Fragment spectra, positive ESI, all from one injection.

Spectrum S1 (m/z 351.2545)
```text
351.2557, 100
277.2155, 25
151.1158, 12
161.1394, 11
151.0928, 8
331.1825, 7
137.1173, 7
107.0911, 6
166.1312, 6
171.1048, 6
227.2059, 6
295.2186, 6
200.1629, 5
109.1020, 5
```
Tentative composition C21H35O4+. A better scan would help confirm this. Retention 5.7 min.

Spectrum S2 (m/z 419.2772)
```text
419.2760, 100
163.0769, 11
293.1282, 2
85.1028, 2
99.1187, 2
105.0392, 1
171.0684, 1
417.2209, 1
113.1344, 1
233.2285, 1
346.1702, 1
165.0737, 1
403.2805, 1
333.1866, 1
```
Tentative composition C25H39O5+. Retention 6.5 min.

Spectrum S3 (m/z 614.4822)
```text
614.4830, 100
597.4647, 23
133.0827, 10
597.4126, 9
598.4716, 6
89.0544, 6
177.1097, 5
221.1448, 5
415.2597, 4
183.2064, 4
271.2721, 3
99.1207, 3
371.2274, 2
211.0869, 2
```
Tentative composition C31H68NO10+. A better scan would help confirm this. Retention 6.6 min.

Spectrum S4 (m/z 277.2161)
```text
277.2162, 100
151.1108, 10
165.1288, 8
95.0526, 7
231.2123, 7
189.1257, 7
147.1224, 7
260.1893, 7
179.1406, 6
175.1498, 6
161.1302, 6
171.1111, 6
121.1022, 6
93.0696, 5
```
The ion is C18H29O2+. Retention 6.1 min.

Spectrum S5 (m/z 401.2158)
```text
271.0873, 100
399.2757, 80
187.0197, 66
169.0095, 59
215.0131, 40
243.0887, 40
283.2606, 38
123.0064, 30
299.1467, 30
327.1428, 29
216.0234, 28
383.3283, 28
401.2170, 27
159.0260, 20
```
Tentative composition C20H33O8+. A better scan would help confirm this. Some main peaks are unassigned, so the spectrum may be mixed. Retention 6.3 min.

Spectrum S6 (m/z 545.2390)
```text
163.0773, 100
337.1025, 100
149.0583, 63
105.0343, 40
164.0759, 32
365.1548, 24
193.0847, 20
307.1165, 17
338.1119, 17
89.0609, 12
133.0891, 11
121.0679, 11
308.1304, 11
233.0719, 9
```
Tentative composition C29H37O10+. This ion alone may not settle the call. Some main peaks are unassigned, so the spectrum may be mixed. Retention 6.4 min.

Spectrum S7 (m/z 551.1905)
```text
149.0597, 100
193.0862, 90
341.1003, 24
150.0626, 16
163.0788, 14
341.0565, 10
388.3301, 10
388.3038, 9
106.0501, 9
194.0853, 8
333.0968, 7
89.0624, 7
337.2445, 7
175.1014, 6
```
Likely formula C30H30O10 ([M+H]+, ion C30H31O10+). A better scan would help confirm this. Retention 6.1 min.
Candidates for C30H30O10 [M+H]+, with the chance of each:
  O=C(OCCOCCOC(=O)c1ccccc1C(=O)OCCOCCOC(=O)c1ccccc1)c1ccccc1 (in silico): 0.14
  other: 0.86
Peak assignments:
  m/z 149.0597 C9H9O2+
  m/z 193.0862 C11H13O3+
  m/z 333.0968 C17H17O7+
  m/z 341.1003 C19H17O6+

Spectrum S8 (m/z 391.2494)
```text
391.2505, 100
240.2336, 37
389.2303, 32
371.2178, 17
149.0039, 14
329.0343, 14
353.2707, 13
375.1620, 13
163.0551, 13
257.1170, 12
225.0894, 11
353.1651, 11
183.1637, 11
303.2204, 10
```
Tentative composition C23H35O5+. A better scan would help confirm this. Retention 5.8 min.

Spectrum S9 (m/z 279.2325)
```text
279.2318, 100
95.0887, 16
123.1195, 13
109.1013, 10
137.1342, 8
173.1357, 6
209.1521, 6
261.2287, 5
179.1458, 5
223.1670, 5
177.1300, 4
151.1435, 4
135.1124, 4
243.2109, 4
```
The ion is C18H31O2+. A better scan would help confirm this. Retention 5.9 min.

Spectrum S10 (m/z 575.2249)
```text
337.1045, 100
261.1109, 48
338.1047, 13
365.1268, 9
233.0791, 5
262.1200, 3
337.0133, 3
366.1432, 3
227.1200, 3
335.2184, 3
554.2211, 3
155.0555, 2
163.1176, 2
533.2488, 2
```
Tentative composition C31H36NaO9+. Retention 5.6 min.
Peak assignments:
  m/z 365.1268 C18H21O8+

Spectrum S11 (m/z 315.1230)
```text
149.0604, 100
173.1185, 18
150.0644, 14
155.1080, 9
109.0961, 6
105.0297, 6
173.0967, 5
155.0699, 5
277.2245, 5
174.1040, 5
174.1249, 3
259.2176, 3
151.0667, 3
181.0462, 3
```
Tentatively Diethylene glycol dibenzoate, O=C(OCCOCCOC(=O)c1ccccc1)c1ccccc1 or a related isomer (C18H18O5, [M+H]+). Retention 5.4 min.
Candidates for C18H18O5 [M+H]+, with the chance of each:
  Diethylene glycol dibenzoate, O=C(OCCOCCOC(=O)c1ccccc1)c1ccccc1: 0.43
  other: 0.57
Peak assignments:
  m/z 149.0604 C9H9O2+
  m/z 155.0699 C8H11O3+
  m/z 173.0967 C12H13O+

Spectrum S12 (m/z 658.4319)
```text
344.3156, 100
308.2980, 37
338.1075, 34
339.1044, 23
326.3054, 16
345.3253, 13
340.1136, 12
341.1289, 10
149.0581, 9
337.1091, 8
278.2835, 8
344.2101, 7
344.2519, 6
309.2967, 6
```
Formula candidates: C38H60NO8+ (score 0.22, explains 93%). Retention 5.4 min.

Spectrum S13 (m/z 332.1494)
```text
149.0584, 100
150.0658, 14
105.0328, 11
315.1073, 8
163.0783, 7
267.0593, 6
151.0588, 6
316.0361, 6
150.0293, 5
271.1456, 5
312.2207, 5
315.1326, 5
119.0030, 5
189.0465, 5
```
The ion is C18H22NO5+. A better scan would help confirm this. Retention 5.8 min.
Candidates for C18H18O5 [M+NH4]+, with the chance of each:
  Diethylene glycol dibenzoate, O=C(OCCOCCOC(=O)c1ccccc1)c1ccccc1: 0.30
  other: 0.70
Peak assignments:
  m/z 105.0328 C7H5O+
  m/z 149.0584 C9H9O2+
  m/z 151.0588 C5H11O5+

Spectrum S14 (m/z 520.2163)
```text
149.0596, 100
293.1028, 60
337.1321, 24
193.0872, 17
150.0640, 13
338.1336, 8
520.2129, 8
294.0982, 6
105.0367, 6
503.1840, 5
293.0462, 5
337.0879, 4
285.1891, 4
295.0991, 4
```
The ion is C26H34NO10+. Class: Benzene and substituted derivatives. A better scan would help confirm this. Retention 5.6 min.
Peak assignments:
  m/z 149.0596 C9H9O2+
  m/z 193.0872 C11H13O3+
  m/z 293.1028 C15H17O6+
  m/z 294.0982 C14H16NO6+
  m/z 520.2129 precursor

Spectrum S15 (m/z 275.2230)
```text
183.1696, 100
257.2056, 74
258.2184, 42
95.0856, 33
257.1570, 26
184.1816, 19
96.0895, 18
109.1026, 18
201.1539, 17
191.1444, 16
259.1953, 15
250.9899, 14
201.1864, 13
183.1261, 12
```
The ion is C15H31O4+. A better scan would help confirm this. Some main peaks are unassigned, so the spectrum may be mixed. Retention 5.8 min.

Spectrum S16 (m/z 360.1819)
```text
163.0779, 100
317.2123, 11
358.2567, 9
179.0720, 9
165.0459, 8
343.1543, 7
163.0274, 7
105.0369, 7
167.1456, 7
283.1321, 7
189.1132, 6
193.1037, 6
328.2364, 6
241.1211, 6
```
The ion is C20H26NO5+. A better scan would help confirm this. Some main peaks are unassigned, so the spectrum may be mixed. Retention 5.9 min.

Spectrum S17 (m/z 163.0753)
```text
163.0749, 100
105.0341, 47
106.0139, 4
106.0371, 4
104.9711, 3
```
Likely formula C10H10O2 ([M+H]+, ion C10H11O2+). Retention 5.9 min.
Candidates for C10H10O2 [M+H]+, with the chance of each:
  Allyl benzoate, C=CCOC(=O)c1ccccc1: 0.34
  Benzoylacetone, CC(=O)CC(=O)c1ccccc1: 0.10
  1-(7-methoxycyclohepta-1,3,4,6-tetraen-1-yl)ethanone, COC1=CC=C=CC=C1C(C)=O: 0.09
  other: 0.47
Peak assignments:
  m/z 105.0341 C7H5O+ (C3H6O lost)
  m/z 163.0749 precursor

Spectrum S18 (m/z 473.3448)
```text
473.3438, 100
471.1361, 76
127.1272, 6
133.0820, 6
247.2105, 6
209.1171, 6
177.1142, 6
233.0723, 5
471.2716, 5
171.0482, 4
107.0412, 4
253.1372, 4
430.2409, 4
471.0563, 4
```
Tentative composition C26H49O7+. A better scan would help confirm this. Retention 6.3 min.

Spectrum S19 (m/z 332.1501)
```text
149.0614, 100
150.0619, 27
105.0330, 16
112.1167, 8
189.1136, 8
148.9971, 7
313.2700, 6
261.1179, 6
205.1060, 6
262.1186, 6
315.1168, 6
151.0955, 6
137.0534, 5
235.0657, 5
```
Likely Diethylene glycol dibenzoate, O=C(OCCOCCOC(=O)c1ccccc1)c1ccccc1 (C18H18O5, [M+NH4]+). A better scan would help confirm this. Retention 6.5 min.
Candidates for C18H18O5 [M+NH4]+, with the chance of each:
  Diethylene glycol dibenzoate, O=C(OCCOCCOC(=O)c1ccccc1)c1ccccc1: 0.73
  other: 0.27
Peak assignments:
  m/z 105.0330 C7H5O+ benzoyl
  m/z 149.0614 C9H9O2+ (piece *CCOC(=O)c1ccccc1)
  m/z 151.0955 C6H15O4+
  m/z 189.1136 C9H17O4+
  m/z 205.1060 C9H17O5+

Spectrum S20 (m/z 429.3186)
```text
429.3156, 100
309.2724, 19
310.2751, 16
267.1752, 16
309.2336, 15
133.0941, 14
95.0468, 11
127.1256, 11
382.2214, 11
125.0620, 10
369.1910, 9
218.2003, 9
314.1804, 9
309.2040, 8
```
Tentative composition C22H46NaO6+. This ion alone may not settle the call. Retention 6.4 min.

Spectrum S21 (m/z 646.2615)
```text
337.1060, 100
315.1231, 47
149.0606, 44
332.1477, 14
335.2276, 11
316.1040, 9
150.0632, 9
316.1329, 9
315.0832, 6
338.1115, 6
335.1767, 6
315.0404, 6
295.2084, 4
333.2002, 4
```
Tentatively Diethylene glycol dibenzoate, O=C(OCCOCCOC(=O)c1ccccc1)c1ccccc1 (C18H18O5, [2M+NH4]+). This ion alone may not settle the call. Retention 5.5 min.
Peak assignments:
  m/z 149.0606 C9H9O2+
  m/z 315.1231 C18H19O5+
  m/z 316.1040 C13H18NO8+
  m/z 316.1329 C21H18NO2+
  m/z 332.1477 C18H22NO5+
  m/z 335.1767 C26H23+
  m/z 337.1060 C20H17O5+

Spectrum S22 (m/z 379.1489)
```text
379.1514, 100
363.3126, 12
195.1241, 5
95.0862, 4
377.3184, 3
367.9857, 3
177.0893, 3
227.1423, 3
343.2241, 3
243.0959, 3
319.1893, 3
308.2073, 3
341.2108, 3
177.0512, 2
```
Tentative composition C21H24NaO5+. This ion alone may not settle the call. Retention 6.4 min.

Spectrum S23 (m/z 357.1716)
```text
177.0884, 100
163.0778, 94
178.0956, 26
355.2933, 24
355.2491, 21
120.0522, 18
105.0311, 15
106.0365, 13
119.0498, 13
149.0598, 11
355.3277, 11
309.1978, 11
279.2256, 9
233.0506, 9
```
Tentative composition C21H25O5+. A better scan would help confirm this. Some main peaks are unassigned, so the spectrum may be mixed. Retention 6.4 min.

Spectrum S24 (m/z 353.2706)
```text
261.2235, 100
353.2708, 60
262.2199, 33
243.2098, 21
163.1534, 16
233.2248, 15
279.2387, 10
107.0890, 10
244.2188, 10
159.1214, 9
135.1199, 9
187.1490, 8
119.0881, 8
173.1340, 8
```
Likely formula C21H36O4 ([M+H]+, ion C21H37O4+). A better scan would help confirm this. Retention 5.5 min.
Peak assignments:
  m/z 173.1340 C13H17+
  m/z 187.1490 C14H19+
  m/z 233.2248 C17H29+
  m/z 243.2098 C18H27+
  m/z 261.2235 C18H29O+ (C3H8O3 lost)
  m/z 353.2708 precursor

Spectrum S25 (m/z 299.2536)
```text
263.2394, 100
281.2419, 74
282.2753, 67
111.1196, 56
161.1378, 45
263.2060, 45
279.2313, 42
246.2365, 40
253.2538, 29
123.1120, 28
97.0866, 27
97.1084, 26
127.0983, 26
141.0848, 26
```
Tentative composition C18H35O3+. A better scan would help confirm this. Some main peaks are unassigned, so the spectrum may be mixed. Retention 5.6 min.

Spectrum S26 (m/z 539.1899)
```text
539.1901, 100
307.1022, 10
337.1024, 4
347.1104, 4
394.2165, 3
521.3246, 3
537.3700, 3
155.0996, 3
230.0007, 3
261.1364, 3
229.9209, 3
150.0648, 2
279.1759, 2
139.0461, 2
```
Tentative composition C27H32NaO10+. This ion alone may not settle the call. Retention 5.8 min.

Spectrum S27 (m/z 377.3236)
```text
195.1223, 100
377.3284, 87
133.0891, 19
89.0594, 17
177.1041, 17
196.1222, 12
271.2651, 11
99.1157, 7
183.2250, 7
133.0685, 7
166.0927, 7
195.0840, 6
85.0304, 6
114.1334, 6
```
Likely formula C21H44O5 ([M+H]+, ion C21H45O5+). Class: Organooxygen compounds. Retention 6.7 min.
Candidates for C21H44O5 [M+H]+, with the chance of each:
  2-[2-[2-(2-tridecoxyethoxy)ethoxy]ethoxy]ethanol, CCCCCCCCCCCCCOCCOCCOCCOCCO: 0.38
  2-[2-[2-(2-tridecan-6-yloxyethoxy)ethoxy]ethoxy]ethanol, CCCCCCCC(CCCCC)OCCOCCOCCOCCO: 0.06
  2-[2-[2-(2-tridecan-7-yloxyethoxy)ethoxy]ethoxy]ethanol, CCCCCCC(CCCCCC)OCCOCCOCCOCCO: 0.05
  2-[2-[2-(2-tridecan-5-yloxyethoxy)ethoxy]ethoxy]ethanol, CCCCCCCCC(CCCC)OCCOCCOCCOCCO: 0.04
  1-[2-[2-[2-(2-hexoxyethoxy)ethoxy]ethoxy]ethoxy]heptane, CCCCCCCOCCOCCOCCOCCOCCCCCC: 0.03
  other: 0.44
Peak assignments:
  m/z 99.1157 C7H15+
  m/z 195.1223 C8H19O5+
  m/z 271.2651 C17H35O2+
  m/z 377.3284 precursor

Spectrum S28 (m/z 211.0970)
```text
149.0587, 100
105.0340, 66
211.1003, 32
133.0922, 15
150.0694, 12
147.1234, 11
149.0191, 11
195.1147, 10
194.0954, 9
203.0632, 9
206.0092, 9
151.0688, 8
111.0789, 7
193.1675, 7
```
Likely 2-(2-Hydroxyethoxy)ethyl benzoate, O=C(OCCOCCO)c1ccccc1 (C11H14O4, [M+H]+). A better scan would help confirm this. Retention 5.6 min.
Candidates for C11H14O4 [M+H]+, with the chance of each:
  2-(2-Hydroxyethoxy)ethyl benzoate, O=C(OCCOCCO)c1ccccc1: 0.76
  other: 0.24
Peak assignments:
  m/z 105.0340 C7H5O+ benzoyl
  m/z 111.0789 C7H11O+
  m/z 149.0587 C9H9O2+ (piece *CCOC(=O)c1ccccc1)

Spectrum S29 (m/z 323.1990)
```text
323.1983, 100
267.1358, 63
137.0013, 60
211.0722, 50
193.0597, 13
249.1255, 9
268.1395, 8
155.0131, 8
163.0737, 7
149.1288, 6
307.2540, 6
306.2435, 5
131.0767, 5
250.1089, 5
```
Tentative composition C15H32O5P+. Retention 5.8 min.
Candidates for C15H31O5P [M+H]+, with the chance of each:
  butyl 3-dibutoxyphosphorylpropanoate, CCCCOC(=O)CCP(=O)(OCCCC)OCCCC: 0.42
  butyl 2-dibutoxyphosphorylpropanoate, CCCCOC(=O)C(C)P(=O)(OCCCC)OCCCC: 0.07
  other: 0.51
Peak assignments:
  m/z 137.0013 C3H6O4P+
  m/z 163.0737 C10H11O2+
  m/z 211.0722 C7H16O5P+
  m/z 249.1255 C11H22O4P+ (C4H10O lost)
  m/z 267.1358 C11H24O5P+ (C4H8 lost)
  m/z 323.1983 precursor

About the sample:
Organism: Homo sapiens
Instrument: maXis
Treatment: decomposition of donor body outdoors
Method: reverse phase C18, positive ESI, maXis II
Extract: 80% methanol
Clinical group: deceased
Material: skin swab
Study: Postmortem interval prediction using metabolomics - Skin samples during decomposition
